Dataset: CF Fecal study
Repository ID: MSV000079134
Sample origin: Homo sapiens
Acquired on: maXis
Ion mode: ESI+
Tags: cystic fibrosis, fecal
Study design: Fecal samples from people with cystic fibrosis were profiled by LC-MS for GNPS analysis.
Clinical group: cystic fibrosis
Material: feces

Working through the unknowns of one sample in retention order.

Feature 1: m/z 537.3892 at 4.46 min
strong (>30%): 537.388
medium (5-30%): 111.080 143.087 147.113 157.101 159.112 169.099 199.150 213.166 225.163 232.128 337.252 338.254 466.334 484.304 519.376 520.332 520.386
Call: The ion is C30H53N2O6+. A better scan would help confirm this.

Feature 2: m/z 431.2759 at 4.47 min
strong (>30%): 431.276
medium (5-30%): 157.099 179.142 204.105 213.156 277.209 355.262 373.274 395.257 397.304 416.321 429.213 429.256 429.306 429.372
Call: Best ion formula, uncertain: C24H40NaO5+. This spectrum alone may not be enough to confirm it.

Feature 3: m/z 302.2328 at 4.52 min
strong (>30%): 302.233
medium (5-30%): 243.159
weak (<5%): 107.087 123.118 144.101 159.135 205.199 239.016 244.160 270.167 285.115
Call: Best ion formula, uncertain: C16H32NO4+. A better scan would help confirm this.
Candidates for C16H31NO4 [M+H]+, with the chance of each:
- O-2,6-dimethylheptanoyl-(R)-carnitine, CC(C)CCCC(C)C(=O)OC(CC(=O)[O-])C[N+](C)(C)C (24%)
- none of these (76%)
Peaks:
- 302.233 = C16H32NO4+ (precursor)
- 243.159 = C13H23O4+
- 144.101 = C7H14NO2+

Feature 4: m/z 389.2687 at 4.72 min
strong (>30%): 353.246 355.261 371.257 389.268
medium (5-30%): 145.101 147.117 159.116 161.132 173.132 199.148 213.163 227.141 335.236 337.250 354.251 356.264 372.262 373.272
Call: The ion is C24H37O4+. Possibly formed in the source.

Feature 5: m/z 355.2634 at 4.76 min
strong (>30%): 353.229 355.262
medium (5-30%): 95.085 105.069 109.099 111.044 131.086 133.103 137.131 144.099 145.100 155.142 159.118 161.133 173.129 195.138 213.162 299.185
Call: The ion is C24H35O2+. Possibly formed in the source.

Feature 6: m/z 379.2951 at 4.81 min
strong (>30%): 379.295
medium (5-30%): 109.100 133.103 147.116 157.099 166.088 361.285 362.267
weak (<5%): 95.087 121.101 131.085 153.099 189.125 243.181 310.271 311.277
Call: Best ion formula, uncertain: C22H39N2O3+.
Candidates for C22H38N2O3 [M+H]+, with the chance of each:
- [CH2-][NH2+]C(C)(C)C1CCC(C)(C2CCC(C)(NC=O)C3CCC(C)=CC32O)O1 (15%)
- CNC1(C)CCC(C2(C)CCC(C(C)(C)NC=O)O2)C2(O)C=C(C)CCC12 (14%)
- CC12CCC(O)CC1CCC1C2CCC2(C)C(C=NOCCN)CCC12O (10%)
- none of these (61%)
Peaks:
- 379.295 = C22H39N2O3+ (precursor)
- 362.267 = C22H36NO3+
- 361.285 = C22H37N2O2+
- 310.271 = C19H36NO2+
- 147.116 = C11H15+
- 131.085 = C10H11+
- 121.101 = C9H13+
- 109.100 = C8H13+

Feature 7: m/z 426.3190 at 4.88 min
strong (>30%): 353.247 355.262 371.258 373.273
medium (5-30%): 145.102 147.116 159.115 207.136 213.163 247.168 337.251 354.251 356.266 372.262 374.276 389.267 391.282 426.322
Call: [M+NH4]+ of C24H40O5; probably cholic acid, CC(CCC(=O)O)C1CCC2C3C(O)CC4CC(O)CCC4(C)C3CC(O)C12C or a near isomer. Some main peaks are unassigned, so the spectrum may be mixed.

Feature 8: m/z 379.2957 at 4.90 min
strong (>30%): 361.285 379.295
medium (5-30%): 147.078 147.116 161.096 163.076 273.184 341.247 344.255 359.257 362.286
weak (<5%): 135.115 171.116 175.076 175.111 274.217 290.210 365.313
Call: Best ion formula, uncertain: C22H39N2O3+.
